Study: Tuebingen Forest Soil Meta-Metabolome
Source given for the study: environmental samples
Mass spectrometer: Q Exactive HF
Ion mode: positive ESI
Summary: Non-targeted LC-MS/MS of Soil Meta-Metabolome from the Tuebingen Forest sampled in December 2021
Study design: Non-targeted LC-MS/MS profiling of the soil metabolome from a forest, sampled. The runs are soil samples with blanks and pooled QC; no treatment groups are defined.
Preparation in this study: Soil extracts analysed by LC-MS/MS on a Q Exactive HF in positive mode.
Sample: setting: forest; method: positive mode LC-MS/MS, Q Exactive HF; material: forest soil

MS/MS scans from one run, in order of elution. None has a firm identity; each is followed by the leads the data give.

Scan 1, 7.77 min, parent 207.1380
main peaks (> 20 %): 207.1378 [C13H19O2+ precursor]	57.0705 [C4H9+]	147.1168	151.0754 [C9H11O2+]	149.0961 [C10H13O+]	135.0803 [C9H11O+]	107.0858 [C8H11+]	161.0961 [C11H13O+]	81.0704 [C6H9+]	95.0859 [C7H11+]	121.0649 [C8H9O+]	95.0496 [C6H7O+]	85.0653 [C5H9O+]	93.0703 [C7H9+]
other peaks (≤ 20 %): 121.1013	133.1012	107.0493 [C7H7O+]	119.0858 [C9H11+]	105.0701 [C8H9+]	69.0704 [C5H9+]	123.0440 [C7H7O2+]	123.0806 [C8H11O+]
Assignment: Ion C13H19O2+, likely [M+H]+ of C13H18O2; structure open.

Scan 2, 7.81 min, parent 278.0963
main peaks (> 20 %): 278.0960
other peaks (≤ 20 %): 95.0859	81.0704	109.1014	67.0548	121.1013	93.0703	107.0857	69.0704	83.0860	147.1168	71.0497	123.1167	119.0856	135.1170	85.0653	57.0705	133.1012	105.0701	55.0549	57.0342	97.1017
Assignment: Tentative formulas, best first: C13H16N3O2S+ (score 0.11, explains 89%). By mass alone: 135.1170 C10H15+, 123.1167 C9H15+, 119.0856 C9H11+, 109.1014 C8H13+, 107.0857 C8H11+, 105.0701 C8H9+, 97.1017 C7H13+, 95.0859 C7H11+, 93.0703 C7H9+, 85.0653 C5H9O+, 83.0860 C6H11+, 81.0704 C6H9+, 71.0497 C4H7O+, 69.0704 C5H9+, 67.0548 C5H7+.

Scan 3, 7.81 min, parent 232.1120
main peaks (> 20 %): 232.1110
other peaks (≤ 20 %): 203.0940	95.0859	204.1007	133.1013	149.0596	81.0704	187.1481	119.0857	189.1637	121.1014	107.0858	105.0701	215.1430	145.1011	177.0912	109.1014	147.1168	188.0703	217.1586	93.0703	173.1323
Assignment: By mass alone: 109.1014 C8H13+, 107.0858 C8H11+, 95.0859 C7H11+, 93.0703 C7H9+, 81.0704 C6H9+.

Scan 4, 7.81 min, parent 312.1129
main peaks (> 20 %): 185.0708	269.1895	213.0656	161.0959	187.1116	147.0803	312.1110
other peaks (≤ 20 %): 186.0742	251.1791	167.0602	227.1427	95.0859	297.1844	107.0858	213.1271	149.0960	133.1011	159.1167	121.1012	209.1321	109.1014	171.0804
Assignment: Best ion formula, uncertain: C20H14N3O+.

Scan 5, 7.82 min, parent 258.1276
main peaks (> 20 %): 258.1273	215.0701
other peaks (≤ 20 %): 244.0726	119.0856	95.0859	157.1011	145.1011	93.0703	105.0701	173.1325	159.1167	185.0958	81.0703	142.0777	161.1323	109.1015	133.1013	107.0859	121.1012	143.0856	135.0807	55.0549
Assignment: By mass alone: 135.0807 C9H11O+, 119.0856 C9H11+, 109.1015 C8H13+, 107.0859 C8H11+, 105.0701 C8H9+, 95.0859 C7H11+, 93.0703 C7H9+, 81.0703 C6H9+.

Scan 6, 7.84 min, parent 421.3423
main peaks (> 20 %): 74.0970 [C4H12N+]
other peaks (≤ 20 %): 261.1484	57.0705 [C4H9+]	177.1638 [C13H21+]	271.2043	93.0703 [C7H9+]	289.2161 [C19H29O2+]	81.0704 [C6H9+]	121.1015	107.0859 [C8H11+]	173.1325 [C13H17+]	95.0859 [C7H11+]	105.0704 [C8H9+]	253.1950	75.1003	133.1013	159.1163	147.1169	175.1481	109.1017	197.1331	135.1168
Assignment: Best ion formula, uncertain: C25H45N2O3+.

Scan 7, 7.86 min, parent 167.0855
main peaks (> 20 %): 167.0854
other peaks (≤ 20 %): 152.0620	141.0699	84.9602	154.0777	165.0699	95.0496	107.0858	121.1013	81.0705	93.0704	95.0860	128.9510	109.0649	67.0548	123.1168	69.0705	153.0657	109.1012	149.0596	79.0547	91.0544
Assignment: Composition C13H11+; not identified further.

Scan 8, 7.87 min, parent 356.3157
main peaks (> 20 %): 74.0970 [C4H12N+]
other peaks (≤ 20 %): 299.1639	281.1536	57.0705 [C4H9+]	327.1588	75.1003	239.1063	283.1693
Assignment: Ion C21H42NO3+, likely [M+H]+ of C21H41NO3; structure open.

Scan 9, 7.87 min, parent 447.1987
main peaks (> 20 %): 74.0970	287.2003 [C19H27O2+]	333.2059 [C20H29O4+]
other peaks (≤ 20 %): 269.1901 [C19H25O+]	147.0804 [C10H11O+]	107.0857 [C8H11+]	57.0706 [C4H9+]	216.8889	215.1432 [C15H19O+]	315.1959 [C20H27O3+]	109.1015 [C8H13+]	334.2079	179.1064 [C11H15O2+]	197.1162	288.2035	81.0703 [C6H9+]	95.0858 [C7H11+]	133.1015	147.1167	199.1486 [C15H19+]	187.1116 [C13H15O+]	121.1016
Assignment: Best ion formula, uncertain: C22H32NaO8+. Another ion of the same compound would help confirm this.

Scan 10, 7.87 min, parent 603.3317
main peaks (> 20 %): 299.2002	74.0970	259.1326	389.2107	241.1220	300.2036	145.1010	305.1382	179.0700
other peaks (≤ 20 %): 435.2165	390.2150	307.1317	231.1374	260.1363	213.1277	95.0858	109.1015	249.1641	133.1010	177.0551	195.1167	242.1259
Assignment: By mass alone: 109.1015 C8H13+, 95.0858 C7H11+, 74.0970 C4H12N+.

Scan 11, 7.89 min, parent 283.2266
main peaks (> 20 %): 95.0859 [C7H11+]	109.1014 [C8H13+]	81.0704 [C6H9+]	107.0858 [C8H11+]	133.1012	69.0705 [C5H9+]	93.0703 [C7H9+]	149.0961 [C10H13O+]	121.1013	105.0702 [C8H9+]	147.1167	225.1274	67.0548 [C5H7+]	149.1325 [C11H17+]	83.0860 [C6H11+]	119.0856 [C9H11+]	189.1638 [C14H21+]	85.0653 [C5H9O+]	91.0547 [C7H7+]	57.0705 [C4H9+]	145.1010	243.1373
Assignment: Ion C17H31O3+, likely [M+H]+ of C17H30O3; structure open.

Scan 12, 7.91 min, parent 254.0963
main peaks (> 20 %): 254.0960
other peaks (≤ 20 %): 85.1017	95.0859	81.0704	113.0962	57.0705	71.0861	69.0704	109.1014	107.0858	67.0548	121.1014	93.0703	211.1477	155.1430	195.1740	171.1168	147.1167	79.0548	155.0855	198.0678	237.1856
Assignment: By mass alone: 113.0962 C7H13O+, 109.1014 C8H13+, 107.0858 C8H11+, 95.0859 C7H11+, 93.0703 C7H9+, 85.1017 C6H13+, 81.0704 C6H9+, 79.0548 C6H7+, 71.0861 C5H11+, 69.0704 C5H9+, 67.0548 C5H7+.

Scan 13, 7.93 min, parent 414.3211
main peaks (> 20 %): 74.0970 [C4H12N+]	119.0857 [C9H11+]
other peaks (≤ 20 %): 57.0705 [C4H9+]	69.0342 [C4H5O+]	71.0498 [C4H7O+]	109.1016 [C8H13+]	95.0859 [C7H11+]	81.0705 [C6H9+]	107.0858 [C8H11+]	93.0703 [C7H9+]	121.1014	309.2196	75.1003	163.0751 [C10H11O2+]	267.1736	145.1013	105.0702 [C8H9+]	133.1009	135.0804 [C9H11O+]	87.0447 [C4H7O2+]	147.1169	159.1161
Assignment: Best ion formula, uncertain: C23H44NO5+.
Chance of each structure for C23H40O5 [M+NH4]+: Pimilprost, CCCCC(C)CC(O)C=CC1C(O)CC2CC(CCOCC(=O)OC)CC21: 0.10; something else: 0.90

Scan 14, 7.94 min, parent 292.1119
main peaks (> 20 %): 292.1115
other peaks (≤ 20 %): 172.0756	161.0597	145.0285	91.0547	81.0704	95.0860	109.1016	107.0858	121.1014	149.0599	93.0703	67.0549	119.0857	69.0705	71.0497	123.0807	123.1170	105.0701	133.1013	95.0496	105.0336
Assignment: Tentative formulas, best first: C14H18N3O2S+ (score 0.12, explains 91%). By mass alone: 172.0756 C11H10NO+, 123.1170 C9H15+, 123.0807 C8H11O+, 119.0857 C9H11+, 109.1016 C8H13+, 107.0858 C8H11+, 105.0701 C8H9+, 95.0860 C7H11+, 95.0496 C6H7O+, 93.0703 C7H9+, 91.0547 C7H7+, 81.0704 C6H9+, 71.0497 C4H7O+.

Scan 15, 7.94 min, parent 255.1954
main peaks (> 20 %): 213.1273	71.0861 [C5H11+]	95.0858 [C7H11+]	81.0703 [C6H9+]	57.0705 [C4H9+]	155.1427 [C10H19O+]	195.1741 [C13H23O+]	85.1016 [C6H13+]	147.1168	230.0962	69.0705 [C5H9+]	67.0548 [C5H7+]	107.0858 [C8H11+]	211.1476	121.1012	255.1976 [C15H27O3+ precursor]	109.1013 [C8H13+]	93.0702 [C7H9+]	171.1168 [C13H15+]	57.0341 [C3H5O+]	135.1168 [C10H15+]	131.0855
Assignment: Composition C15H27O3+; not identified further.
Chance of each structure for C15H28O4 [M+H-H2O]+: CCCCCCCCCC(=O)CCC(O)CC(=O)O (in silico): 0.12; 5-[(1S)-1,5-dihydroxyundecyl]oxolan-2-one, CCCCCCC(O)CCCC(O)C1CCC(=O)O1: 0.03; something else: 0.85

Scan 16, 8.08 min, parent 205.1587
main peaks (> 20 %): 205.1584 [C14H21O+ precursor]	81.0704 [C6H9+]	121.1013	95.0859 [C7H11+]	107.0858 [C8H11+]	147.1168	83.0497 [C5H7O+]	105.0702 [C8H9+]	93.0703 [C7H9+]	119.0856 [C9H11+]	149.0597	145.1011	161.1325 [C12H17+]	147.0805 [C10H11O+]	149.0961 [C10H13O+]	187.1479 [C14H19+]	69.0704 [C5H9+]	159.1166	177.1637 [C13H21+]	133.1012	131.0858	109.1014 [C8H13+]
Assignment: Composition C14H21O+; not identified further. This scan alone may not settle the call.

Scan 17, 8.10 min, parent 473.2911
main peaks (> 20 %): 400.2014 [C25H26N3O2+]	401.2047
other peaks (≤ 20 %): 74.0970 [C4H12N+]	402.2078	356.1388	344.1560	357.1340
Assignment: Ion C29H37N4O2+, likely [M+H]+ of C29H36N4O2; structure open.

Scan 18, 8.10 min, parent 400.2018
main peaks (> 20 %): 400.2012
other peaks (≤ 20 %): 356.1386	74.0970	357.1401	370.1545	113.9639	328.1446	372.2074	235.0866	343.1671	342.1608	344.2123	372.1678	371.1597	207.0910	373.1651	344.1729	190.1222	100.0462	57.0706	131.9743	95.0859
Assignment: Ion C25H26N3O2+, likely [M+H]+ of C25H25N3O2; structure open.

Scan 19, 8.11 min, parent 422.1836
main peaks (> 20 %): 74.0970 [C4H12N+]	422.1833 [C25H25N3NaO2+ precursor]	352.1539
other peaks (≤ 20 %): 57.0706 [C4H9+]	306.1484 [C20H20NO2+]	75.1003	334.1435	81.0703	338.1389	95.0861	323.1160	107.0860	109.1016	119.0856	218.0725	93.0705
Assignment: Ion C25H25N3NaO2+, likely [M+Na]+ of C25H25N3O2; structure open. Another ion of the same compound would help confirm this.

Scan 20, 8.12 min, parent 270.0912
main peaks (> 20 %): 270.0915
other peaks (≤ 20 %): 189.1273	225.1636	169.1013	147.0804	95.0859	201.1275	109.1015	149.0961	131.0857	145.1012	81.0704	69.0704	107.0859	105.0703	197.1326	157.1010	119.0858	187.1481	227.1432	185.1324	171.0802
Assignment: By mass alone: 149.0961 C10H13O+, 147.0804 C10H11O+, 119.0858 C9H11+, 109.1015 C8H13+, 107.0859 C8H11+, 105.0703 C8H9+, 95.0859 C7H11+, 81.0704 C6H9+, 69.0704 C5H9+.

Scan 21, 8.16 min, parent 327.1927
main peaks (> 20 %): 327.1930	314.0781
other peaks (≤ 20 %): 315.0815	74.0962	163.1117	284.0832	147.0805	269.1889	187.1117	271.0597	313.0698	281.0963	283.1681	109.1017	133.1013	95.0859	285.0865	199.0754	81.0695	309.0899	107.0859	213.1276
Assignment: By mass alone: 163.1117 C11H15O+, 109.1017 C8H13+, 95.0859 C7H11+, 74.0962 C4H12N+.

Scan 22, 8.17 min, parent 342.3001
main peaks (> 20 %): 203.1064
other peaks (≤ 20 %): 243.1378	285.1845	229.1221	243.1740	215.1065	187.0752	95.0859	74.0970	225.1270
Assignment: Composition C20H40NO3+; not identified further. This scan alone may not settle the call. Much of the strong signal is not assigned to this ion.
